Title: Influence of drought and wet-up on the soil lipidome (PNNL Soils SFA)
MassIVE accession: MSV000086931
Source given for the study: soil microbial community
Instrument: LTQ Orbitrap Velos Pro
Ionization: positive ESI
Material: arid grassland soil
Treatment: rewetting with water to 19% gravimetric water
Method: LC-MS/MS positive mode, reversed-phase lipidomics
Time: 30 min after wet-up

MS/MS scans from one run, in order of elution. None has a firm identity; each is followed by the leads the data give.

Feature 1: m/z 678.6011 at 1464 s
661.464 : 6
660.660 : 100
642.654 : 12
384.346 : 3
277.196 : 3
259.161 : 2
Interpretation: Tentative composition C42H80NO5+. This scan alone may not settle the call. Much of the strong signal is not assigned to this ion.

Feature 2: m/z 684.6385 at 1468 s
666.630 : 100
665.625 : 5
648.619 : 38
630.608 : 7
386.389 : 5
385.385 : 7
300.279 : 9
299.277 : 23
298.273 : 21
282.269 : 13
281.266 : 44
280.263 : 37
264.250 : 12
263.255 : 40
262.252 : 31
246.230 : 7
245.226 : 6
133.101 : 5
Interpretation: Composition C42H84NO5+; not identified further. What was isolated is the M+2 isotope of that ion.

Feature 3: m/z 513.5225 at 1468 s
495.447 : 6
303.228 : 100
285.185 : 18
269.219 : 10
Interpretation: Composition C33H69O3+; not identified further. This scan alone may not settle the call. Much of the strong signal is not assigned to this ion.

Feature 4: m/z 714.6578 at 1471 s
696.648 : 59 "C43H86NO5+"
678.638 : 47 "C43H84NO4+"
660.628 : 25 "C43H82NO3+"
642.618 : 5 "C43H80NO2+"
378.373 : 4 "C25H48NO+"
340.284 : 7 "C20H38NO3+"
318.300 : 6 "C18H40NO3+"
314.305 : 4 "C19H40NO2+"
300.289 : 37 "C18H38NO2+"
296.294 : 12 "C19H38NO+"
282.279 : 100 "C18H36NO+"
278.284 : 5 "C19H36N+"
265.252 : 23 "C18H33O+"
264.268 : 44 "C18H34N+"
252.268 : 16 "C17H34N+"
109.101 : 5 "C8H13+"
97.101 : 4 "C7H13+"
95.085 : 6 "C7H11+"
Interpretation: Tentatively the lipid Cer 43:0;O5 (C43H87NO6, [M+H]+).

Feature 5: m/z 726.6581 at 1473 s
708.649 : 75 "C44H86NO5+"
690.638 : 56 "C44H84NO4+"
672.628 : 30 "C44H82NO3+"
392.388 : 8 "C26H50NO+"
338.269 : 11 "C20H36NO3+"
316.284 : 9 "C18H38NO3+"
298.273 : 46 "C18H36NO2+"
280.263 : 100 "C18H34NO+"
263.236 : 22 "C18H31O+"
262.252 : 96 "C18H32N+"
250.252 : 14 "C17H32N+"
245.226 : 18 "C18H29+"
133.101 : 10 "C10H13+"
121.101 : 9 "C9H13+"
119.085 : 10 "C9H11+"
109.101 : 14 "C8H13+"
97.101 : 8 "C7H13+"
95.085 : 19 "C7H11+"
Interpretation: Tentatively the lipid Cer 44:1;O5 (C44H87NO6, [M+H]+).

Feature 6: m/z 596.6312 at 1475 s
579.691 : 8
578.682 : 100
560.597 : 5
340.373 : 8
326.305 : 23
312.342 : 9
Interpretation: Reads as inorganic or metal-containing ion. This scan alone may not settle the call.

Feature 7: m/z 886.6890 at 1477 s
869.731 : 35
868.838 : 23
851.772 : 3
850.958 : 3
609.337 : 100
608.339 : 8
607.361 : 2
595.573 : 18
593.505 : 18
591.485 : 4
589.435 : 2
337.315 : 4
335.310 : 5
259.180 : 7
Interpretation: Tentative composition C57H92NO6+. This scan alone may not settle the call. Much of the strong signal is not assigned to this ion.

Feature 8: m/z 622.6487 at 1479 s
622.650 : 96 "C41H84NO2+ (precursor)"
339.344 : 3
338.340 : 3
325.329 : 3
324.333 : 9
323.330 : 100 "C22H43O+"
300.325 : 3
295.299 : 5 "C20H39O+"
268.271 : 6
267.268 : 75 "C18H35O+"
95.085 : 2
Interpretation: Tentative composition C41H84NO2+.

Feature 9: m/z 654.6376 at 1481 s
654.637 : 4 "C41H84NO4+ (precursor)"
637.631 : 24
636.627 : 100 "C41H82NO3+"
619.621 : 4
618.617 : 21 "C41H80NO2+"
524.576 : 3
354.372 : 19 "C23H48NO+"
318.299 : 27 "C18H40NO3+"
301.292 : 6
300.289 : 67 "C18H38NO2+"
283.282 : 6
282.278 : 64 "C18H36NO+"
270.279 : 2
265.252 : 16 "C18H33O+"
264.268 : 41 "C18H34N+"
252.268 : 5 "C17H34N+"
109.101 : 3
95.085 : 3
Interpretation: Likely the lipid Cer 41:0;O3 (C41H83NO4, [M+H]+).

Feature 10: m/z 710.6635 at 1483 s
692.654 : 59 "C44H86NO4+"
674.643 : 33 "C44H84NO3+"
656.633 : 6 "C44H82NO2+"
452.409 : 5 "C28H54NO3+"
434.398 : 2
406.403 : 2
318.299 : 6 "C18H40NO3+"
300.289 : 46 "C18H38NO2+"
282.279 : 100 "C18H36NO+"
280.263 : 2
270.278 : 4 "C17H36NO+"
265.252 : 18 "C18H33O+"
264.268 : 43 "C18H34N+"
252.268 : 11 "C17H34N+"
121.101 : 3
109.101 : 4
97.101 : 3
95.085 : 5 "C7H11+"
Interpretation: Tentatively the lipid Cer 44:1;O4 (C44H87NO5, [M+H]+).

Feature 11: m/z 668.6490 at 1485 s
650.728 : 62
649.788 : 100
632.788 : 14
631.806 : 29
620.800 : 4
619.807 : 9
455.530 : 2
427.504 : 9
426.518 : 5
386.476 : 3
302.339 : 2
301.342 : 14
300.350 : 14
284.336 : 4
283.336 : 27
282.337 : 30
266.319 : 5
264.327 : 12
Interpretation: Reads as inorganic or metal-containing ion. This scan alone may not settle the call.

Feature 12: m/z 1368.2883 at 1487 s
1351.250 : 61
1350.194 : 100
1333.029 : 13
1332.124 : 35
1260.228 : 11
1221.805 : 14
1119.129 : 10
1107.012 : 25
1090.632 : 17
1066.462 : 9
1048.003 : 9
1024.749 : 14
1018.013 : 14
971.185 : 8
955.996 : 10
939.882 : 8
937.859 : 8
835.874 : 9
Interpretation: Composition C84H171N2O10+; not identified further. Another ion of the same compound would help confirm this. Much of the strong signal is not assigned to this ion.

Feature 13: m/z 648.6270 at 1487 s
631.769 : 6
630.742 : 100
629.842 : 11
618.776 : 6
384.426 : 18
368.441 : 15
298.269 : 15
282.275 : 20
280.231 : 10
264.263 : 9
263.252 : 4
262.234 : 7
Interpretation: Tentative composition C42H82NO3+.

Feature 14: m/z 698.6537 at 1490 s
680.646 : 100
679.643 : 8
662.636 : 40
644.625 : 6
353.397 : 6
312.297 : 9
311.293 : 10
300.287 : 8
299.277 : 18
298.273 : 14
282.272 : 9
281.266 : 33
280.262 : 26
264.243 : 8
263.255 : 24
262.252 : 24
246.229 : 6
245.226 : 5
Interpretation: Tentative composition C43H86NO5+. What was isolated is the M+2 isotope of that ion.

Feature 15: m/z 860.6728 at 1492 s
843.737 : 73
842.861 : 23
841.859 : 3
825.726 : 9
824.970 : 3
758.589 : 2
597.567 : 12
596.202 : 3
595.520 : 100 "C44H67+"
593.547 : 4
587.545 : 2
567.496 : 4 "C35H67O5+"
565.475 : 51 "C42H61+"
563.440 : 4
541.578 : 4
491.462 : 4
335.265 : 4
317.346 : 3
Interpretation: Tentative composition C55H90NO6+.
